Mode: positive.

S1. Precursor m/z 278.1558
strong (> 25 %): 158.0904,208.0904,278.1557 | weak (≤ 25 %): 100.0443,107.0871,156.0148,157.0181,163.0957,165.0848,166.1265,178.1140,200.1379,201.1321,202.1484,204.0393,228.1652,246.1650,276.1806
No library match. No formula scored well. Small ions: 107.0871 C8H11+. Retention time: 2.4 min.

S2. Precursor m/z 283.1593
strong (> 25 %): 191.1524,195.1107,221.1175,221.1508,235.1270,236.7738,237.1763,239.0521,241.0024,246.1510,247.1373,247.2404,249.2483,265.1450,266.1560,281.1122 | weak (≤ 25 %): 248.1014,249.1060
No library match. No formula scored well. Precursor loses 2 H2O to 247.1373. Retention time: 2.4 min.

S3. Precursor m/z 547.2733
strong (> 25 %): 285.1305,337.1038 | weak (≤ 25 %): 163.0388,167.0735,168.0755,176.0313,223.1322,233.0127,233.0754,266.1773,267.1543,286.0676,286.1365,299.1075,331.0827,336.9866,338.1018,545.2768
Ion formula probably C24H44NaO12+. Another ion of the same compound would help confirm this. Some main peaks are unassigned, so the spectrum may be mixed. Retention time: 3.0 min.

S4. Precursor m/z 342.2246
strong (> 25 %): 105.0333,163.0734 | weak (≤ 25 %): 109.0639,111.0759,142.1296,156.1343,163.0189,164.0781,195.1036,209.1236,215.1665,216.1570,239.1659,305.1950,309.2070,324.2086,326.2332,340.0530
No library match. No formula scored well. Retention time: 3.8 min.

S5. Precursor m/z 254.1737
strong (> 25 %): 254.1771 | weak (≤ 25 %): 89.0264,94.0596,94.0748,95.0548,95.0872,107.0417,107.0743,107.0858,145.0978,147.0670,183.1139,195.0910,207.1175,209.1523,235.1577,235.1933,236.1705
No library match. No formula scored well. Precursor loses CH3NO to 209.1523. Retention time: 3.8 min.

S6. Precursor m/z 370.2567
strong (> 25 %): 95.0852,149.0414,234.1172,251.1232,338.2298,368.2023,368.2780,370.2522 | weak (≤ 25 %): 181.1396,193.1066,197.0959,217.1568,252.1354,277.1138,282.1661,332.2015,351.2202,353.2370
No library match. No formula scored well. Precursor loses CH4O to 338.2298. Retention time: 4.3 min.

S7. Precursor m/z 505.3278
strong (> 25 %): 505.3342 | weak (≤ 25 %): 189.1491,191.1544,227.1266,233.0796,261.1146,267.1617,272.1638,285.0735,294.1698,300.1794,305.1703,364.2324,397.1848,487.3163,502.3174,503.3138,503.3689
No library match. Tentative formulas, best first: C28H45N2O6+, score 0.15. Precursor loses H2O to 487.3163. Retention time: 4.4 min.

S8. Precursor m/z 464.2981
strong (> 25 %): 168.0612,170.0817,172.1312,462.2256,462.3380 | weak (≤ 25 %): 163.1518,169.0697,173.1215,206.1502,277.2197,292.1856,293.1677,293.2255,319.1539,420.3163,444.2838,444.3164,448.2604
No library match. No formula scored well. Retention time: 4.5 min.

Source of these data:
Organism or sample type: Homo sapiens
Instrument: maXis
Study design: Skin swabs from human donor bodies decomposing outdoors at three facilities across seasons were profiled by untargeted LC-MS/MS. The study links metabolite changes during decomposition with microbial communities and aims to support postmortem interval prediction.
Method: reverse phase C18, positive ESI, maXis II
Treatment: decomposition of donor body outdoors
Material: skin swab
Clinical group: deceased
Extract: 80% methanol
Project: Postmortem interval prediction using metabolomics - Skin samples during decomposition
